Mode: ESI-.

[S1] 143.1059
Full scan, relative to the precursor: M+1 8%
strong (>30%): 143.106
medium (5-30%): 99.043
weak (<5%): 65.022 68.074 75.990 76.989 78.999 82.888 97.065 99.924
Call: Losses from the precursor: C2H6O to 97.065, C2H5NO2 to 68.074. RT = 63 s CE 35.

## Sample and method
Organism or sample type: Mus musculus
Instrument: Thermo Q Exactive Orbitrap
Study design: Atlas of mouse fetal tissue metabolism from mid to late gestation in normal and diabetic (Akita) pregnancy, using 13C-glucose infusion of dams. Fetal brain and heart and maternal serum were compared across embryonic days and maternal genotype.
Time: embryonic day 18
Genotype: wild type dam
Material: fetal brain
Treatment: 13C-glucose infusion of dam for 3 hours
Health: normal pregnancy (euglycemic)
Dataset: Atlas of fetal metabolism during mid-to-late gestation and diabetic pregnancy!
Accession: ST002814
